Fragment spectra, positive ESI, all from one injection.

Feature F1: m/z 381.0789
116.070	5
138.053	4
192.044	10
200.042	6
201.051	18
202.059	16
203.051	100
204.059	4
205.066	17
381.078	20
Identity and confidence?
Composition C15H18NaO10+; not identified further. This scan alone may not settle the call. (p = 0.93). Retention time: 0.3 min.
Assigned peaks: m/z 201.051 C10H10NaO3+; m/z 203.051 C6H12NaO6+; m/z 381.078 C15H18NaO10+ (precursor)

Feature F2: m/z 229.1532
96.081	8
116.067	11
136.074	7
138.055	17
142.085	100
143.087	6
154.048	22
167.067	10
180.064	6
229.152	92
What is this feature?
Composition C11H21N2O3+; not identified further. This scan alone may not settle the call. (p = 0.96). Retention time: 0.4 min.
Structure candidates, most likely first: Tmap, CC(C(=O)N1CCCC1C(=O)[O-])[N+](C)(C)C as [M]+ (0.30); C[N+](C)(C)CCC(=O)N1CCCC1C(=O)O as [M]+ (in silico) (0.03); something else (0.67)
Assigned peaks: m/z 136.074 C8H10NO+; m/z 142.085 C7H12NO2+; m/z 229.152 C11H21N2O3+ (precursor)

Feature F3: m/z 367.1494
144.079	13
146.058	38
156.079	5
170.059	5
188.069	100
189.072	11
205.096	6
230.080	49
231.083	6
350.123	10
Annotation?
[M+H]+ of C17H22N2O7; a weak lead is 1-beta-D-Glucopyranosyl-L-tryptophan, NC(Cc1cn(C2OC(CO)C(O)C(O)C2O)c2ccccc12)C(=O)O or something close to it. (p = 0.62). Retention time: 0.6 min.
Structure candidates for C17H22N2O7 [M+H]+, most likely first: Tryptophan 2-C-mannoside, NC(Cc1c(C2OC(CO)C(O)C(O)C2O)[nH]c2ccccc12)C(=O)O (0.29); 1-beta-D-Glucopyranosyl-L-tryptophan, NC(Cc1cn(C2OC(CO)C(O)C(O)C2O)c2ccccc12)C(=O)O (0.09); NC(Cc1c[nH]c2ccccc12)C(=O)OC1C(O)OC(CO)C(O)C1O (0.04); something else (0.58)
Assigned peaks: m/z 144.079 C10H10N+; m/z 146.058 C9H8NO+; m/z 156.079 C11H10N+; m/z 170.059 C11H8NO+; m/z 188.069 C11H10NO2+; m/z 205.096 C11H13N2O2+; m/z 230.080 C13H12NO3+; m/z 350.123 C17H20NO7+

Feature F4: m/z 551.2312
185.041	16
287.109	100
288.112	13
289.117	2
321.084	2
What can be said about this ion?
Best ion formula, uncertain: C22H40NaO14+. (p = 0.70). Retention time: 1.8 min.
Assigned peaks: m/z 185.041 C6H10NaO5+

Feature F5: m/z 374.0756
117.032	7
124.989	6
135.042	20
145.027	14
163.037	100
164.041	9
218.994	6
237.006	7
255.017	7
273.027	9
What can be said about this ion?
Not annotated. Retention time: 2.3 min.

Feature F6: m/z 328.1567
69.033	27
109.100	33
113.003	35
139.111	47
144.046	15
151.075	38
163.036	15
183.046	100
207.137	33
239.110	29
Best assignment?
Best ion formula, uncertain: C16H26NO4S+. (p = 0.54). Retention time: 3.6 min.
Assigned peaks: m/z 69.033 C4H5O+; m/z 109.100 C8H13+; m/z 113.003 C5H5OS+; m/z 139.111 C9H15O+; m/z 144.046 C6H10NOS+; m/z 151.075 C9H11O2+; m/z 183.046 C9H11O2S+; m/z 207.137 C13H19O2+

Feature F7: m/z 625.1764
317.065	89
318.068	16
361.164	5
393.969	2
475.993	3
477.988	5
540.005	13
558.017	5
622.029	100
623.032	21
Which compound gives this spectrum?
Composition C28H33O16+; not identified further. Much of the strong signal is not assigned to this ion. Retention time: 4.0 min.

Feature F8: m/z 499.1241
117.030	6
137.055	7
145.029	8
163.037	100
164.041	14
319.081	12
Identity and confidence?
Composition C25H23O11+; not identified further. This scan alone may not settle the call. (p = 0.98). Retention time: 4.0 min.
Structure candidates, most likely first: 1,4-Dicaffeoylquinic acid, O=C(C=Cc1ccc(O)c(O)c1)OC1C(O)CC(OC(=O)C=Cc2ccc(O)c(O)c2)(C(=O)O)CC1O as [M+H-H2O]+ (0.10); Isochlorogenic acid A, O=C(C=Cc1ccc(O)c(O)c1)OC1CC(O)(C(=O)O)CC(OC(=O)C=Cc2ccc(O)c(O)c2)C1O as [M+H-H2O]+ (0.08); Cynarin, O=C(C=Cc1ccc(O)c(O)c1)OC1CC(OC(=O)C=Cc2ccc(O)c(O)c2)(C(=O)O)CC(O)C1O as [M+H-H2O]+ (0.06); 3,4-di-O-caffeoylquinic acid, O=C(C=Cc1ccc(O)c(O)c1)OC1CC(O)(C(=O)O)CC(O)C1OC(=O)C=Cc1ccc(O)c(O)c1 as [M+H-H2O]+ (0.06); 3,4-Dicaffeoyl-1,5-quinolactone, O=C(C=Cc1ccc(O)c(O)c1)OC1CC2(O)CC(OC2=O)C1OC(=O)C=Cc1ccc(O)c(O)c1 as [M+H]+ (0.05); something else (0.65)
Assigned peaks: m/z 163.037 C9H7O3+

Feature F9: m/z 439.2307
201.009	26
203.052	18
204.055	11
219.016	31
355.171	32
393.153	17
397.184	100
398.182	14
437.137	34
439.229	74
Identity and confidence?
Composition C21H36NaO8+; not identified further. This scan alone may not settle the call. Retention time: 4.3 min.

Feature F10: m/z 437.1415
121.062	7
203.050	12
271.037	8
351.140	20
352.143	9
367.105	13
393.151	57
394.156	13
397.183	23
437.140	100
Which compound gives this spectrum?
Best ion formula, uncertain: C21H25O10+. This scan alone may not settle the call. Retention time: 4.3 min.

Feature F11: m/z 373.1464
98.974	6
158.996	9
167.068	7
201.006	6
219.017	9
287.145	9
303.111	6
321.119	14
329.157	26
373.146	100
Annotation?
C15H26NaO9+; most likely C15H26O9 as [M+Na]+. No structure assigned. Retention time: 4.3 min.

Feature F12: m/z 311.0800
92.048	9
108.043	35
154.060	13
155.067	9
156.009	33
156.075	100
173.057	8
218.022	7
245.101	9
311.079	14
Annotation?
Likely Sulfadimethoxine, COc1cc(NS(=O)(=O)c2ccc(N)cc2)nc(OC)n1 (C12H14N4O4S, [M+H]+). (p = 0.79). Retention time: 4.4 min.
Structure candidates for C12H14N4O4S [M+H]+, most likely first: Sulfadimethoxine, COc1cc(NS(=O)(=O)c2ccc(N)cc2)nc(OC)n1 (0.79); sulphamoprine, COc1cc(OC)nc(NS(=O)(=O)c2ccc(N)cc2)n1 (0.09); Sulfadoxine, COc1ncnc(NS(=O)(=O)c2ccc(N)cc2)c1OC (0.05); something else (0.07)
Assigned peaks: m/z 92.048 C6H6N+ (piece *c1ccc(N)cc1); m/z 108.043 C6H6NO+; m/z 154.060 C6H8N3O2+ (piece *Nc1cc(OC)nc(OC)n1); m/z 156.009 C6H6NO2S+ (piece *S(=O)(=O)c1ccc(N)cc1); m/z 156.075 C6H10N3O2+ (piece *Nc1cc(OC)nc(OC)n1); m/z 218.022 C6H8N3O4S+ (piece *S(=O)(=O)Nc1cc(OC)nc(OC)n1); m/z 245.101 C12H13N4O2+; m/z 311.079 C12H15N4O4S+ (precursor)

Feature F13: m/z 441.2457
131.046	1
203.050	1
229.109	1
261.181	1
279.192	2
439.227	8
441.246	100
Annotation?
Losses from the precursor: C6H10O5 to 279.192, C6H12O6 to 261.181. Retention time: 4.6 min.

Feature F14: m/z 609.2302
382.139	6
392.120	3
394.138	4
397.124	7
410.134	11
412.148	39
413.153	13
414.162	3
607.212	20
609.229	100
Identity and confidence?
C31H38NaO11+; most likely C31H38O11 as [M+Na]+. No structure assigned. This scan alone may not settle the call. (p = 0.92). Retention time: 4.6 min.
Structure candidates for C31H38O11 [M+Na]+, most likely first: COc1cc(C(O)C(CO)Oc2c(OC)cc(C3Oc4c(OC)cc(CCCO)cc4C3CO)cc2OC)ccc1O (0.10); COc1cc(CC2COC(c3cc(OC)c(OC(CO)C(O)c4ccc(O)c(OC)c4)c(OC)c3)C2CO)ccc1O (0.06); COc1ccc(C(O)C(CO)Oc2c(OC)cc(C3Oc4c(OC)cc(CCCO)cc4C3CO)cc2OC)cc1O (0.03); something else (0.81)

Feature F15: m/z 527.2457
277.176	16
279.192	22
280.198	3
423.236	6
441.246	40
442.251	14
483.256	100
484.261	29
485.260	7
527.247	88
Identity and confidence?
Candidate ion formulas, none certain: C24H40NaO11+ (81% of fragment height). Retention time: 4.8 min.

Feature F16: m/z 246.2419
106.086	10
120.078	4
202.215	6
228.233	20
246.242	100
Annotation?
Composition C14H32NO2+; not identified further. This scan alone may not settle the call. Retention time: 5.1 min.

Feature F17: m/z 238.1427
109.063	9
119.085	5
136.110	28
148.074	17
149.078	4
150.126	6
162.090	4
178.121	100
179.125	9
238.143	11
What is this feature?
C13H20NO3+; most likely C13H19NO3 as [M+H]+. No structure assigned. (p = 0.85). Retention time: 5.4 min.
Assigned peaks: m/z 109.063 C7H9O+; m/z 119.085 C9H11+; m/z 136.110 C9H14N+; m/z 148.074 C9H10NO+; m/z 150.126 C10H16N+; m/z 178.121 C11H16NO+; m/z 238.143 C13H20NO3+ (precursor)

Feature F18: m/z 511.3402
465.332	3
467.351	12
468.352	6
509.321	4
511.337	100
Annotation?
Best ion formula, uncertain: C30H48NaO5+. Retention time: 6.1 min.

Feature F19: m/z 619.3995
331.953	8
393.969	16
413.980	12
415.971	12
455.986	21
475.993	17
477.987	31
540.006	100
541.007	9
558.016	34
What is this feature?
Composition C39H55O6+; not identified further. This scan alone may not settle the call. Much of the strong signal is not assigned to this ion. Retention time: 8.0 min.

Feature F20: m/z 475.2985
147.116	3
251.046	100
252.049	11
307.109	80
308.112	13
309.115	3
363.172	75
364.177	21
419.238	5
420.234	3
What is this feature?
C28H44O4P+; most likely C28H43O4P as [M+H]+. No structure assigned. Retention time: 8.2 min.

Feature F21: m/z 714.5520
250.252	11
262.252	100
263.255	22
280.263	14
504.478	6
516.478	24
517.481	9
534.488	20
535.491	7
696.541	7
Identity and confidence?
Tentatively the lipid HexCer 34:2;O3 (C40H75NO9, [M+H]+). (p = 0.53). Retention time: 9.9 min.
Assigned peaks: m/z 250.252 C17H32N+; m/z 262.252 C18H32N+; m/z 280.263 C18H34NO+

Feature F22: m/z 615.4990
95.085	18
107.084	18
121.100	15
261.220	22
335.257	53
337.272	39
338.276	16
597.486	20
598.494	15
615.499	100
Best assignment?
Candidate ion formulas, none certain: C39H67O5+ (91% of fragment height). Top candidate: [M+H]+ of C39H66O5. Under C39H67O5+: fragments: 597.486 C39H65O4+, 337.272 C21H37O3+, 335.257 C21H35O3+, 261.220 C18H29O+, 121.100 C9H13+, 107.084 C8H11+, 95.085 C7H11+. Losses from the precursor: H2O to 597.486. Retention time: 9.9 min.

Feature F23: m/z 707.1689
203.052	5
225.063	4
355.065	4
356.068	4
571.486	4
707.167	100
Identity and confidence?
Likely siloxane background ion. This scan alone may not settle the call. (p = 0.93). Retention time: 10.0 min.

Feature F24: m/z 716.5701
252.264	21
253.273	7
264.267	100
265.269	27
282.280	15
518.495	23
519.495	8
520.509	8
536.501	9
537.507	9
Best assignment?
Probably HexCer 34:1;O3, C40H77NO9, as [M+H]+. (p = 0.71). Retention time: 10.3 min.
Assigned peaks: m/z 252.264 C17H34N+; m/z 264.267 C18H34N+; m/z 536.501 C34H66NO3+

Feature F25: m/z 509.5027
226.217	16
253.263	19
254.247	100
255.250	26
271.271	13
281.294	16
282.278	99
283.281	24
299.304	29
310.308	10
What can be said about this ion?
[M+H]+ of C32H64N2O2; a weak lead is N-[2-(tetradecanoylamino)ethyl]hexadecanamide, CCCCCCCCCCCCCCCC(=O)NCCNC(=O)CCCCCCCCCCCCC or something close to it. (p = 0.50). Retention time: 11.2 min.
Structure candidates for C32H64N2O2 [M+H]+, most likely first: N-[2-(tetradecanoylamino)ethyl]hexadecanamide, CCCCCCCCCCCCCCCC(=O)NCCNC(=O)CCCCCCCCCCCCC (0.50); something else (0.50)
Assigned peaks: m/z 253.263 C16H33N2+; m/z 254.247 C16H32NO+; m/z 271.271 C16H35N2O+; m/z 281.294 C18H37N2+; m/z 282.278 C18H36NO+; m/z 299.304 C18H39N2O+; m/z 310.308 C20H40NO+

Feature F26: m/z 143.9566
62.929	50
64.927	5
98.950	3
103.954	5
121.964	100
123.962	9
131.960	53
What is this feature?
Likely inorganic or metal-containing ion. (p = 0.80). Retention time: 11.2 min.

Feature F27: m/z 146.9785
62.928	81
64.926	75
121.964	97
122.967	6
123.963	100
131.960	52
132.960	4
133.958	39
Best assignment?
Likely inorganic or metal-containing ion. (p = 0.80). Retention time: 11.6 min.

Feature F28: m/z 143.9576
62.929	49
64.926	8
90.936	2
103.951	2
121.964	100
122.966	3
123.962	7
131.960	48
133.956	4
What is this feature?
Likely inorganic or metal-containing ion. (p = 0.80). Retention time: 11.7 min.

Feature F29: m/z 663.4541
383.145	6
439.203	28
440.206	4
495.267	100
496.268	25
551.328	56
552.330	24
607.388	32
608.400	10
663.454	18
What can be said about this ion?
Likely Tris(2,4-di-tert-butylphenyl)phosphate, CC(C)(C)c1ccc(OP(=O)(Oc2ccc(C(C)(C)C)cc2C(C)(C)C)Oc2ccc(C(C)(C)C)cc2C(C)(C)C)c(C(C)(C)C)c1 (C42H63O4P, [M+H]+). Retention time: 11.8 min.

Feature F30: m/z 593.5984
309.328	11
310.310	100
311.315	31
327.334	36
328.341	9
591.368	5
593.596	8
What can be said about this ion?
Best ion formula, uncertain: C38H77N2O2+. The call may need more than this one scan. Retention time: 11.9 min.

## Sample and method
Source given for the study: food metagenome
Acquired on: maXis
Study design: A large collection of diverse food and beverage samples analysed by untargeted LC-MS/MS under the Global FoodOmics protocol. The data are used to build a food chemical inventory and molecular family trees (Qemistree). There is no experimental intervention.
Sample: material: pear, with peel; method: dilution 1x
Project: GFOP - subsets - Qemistree
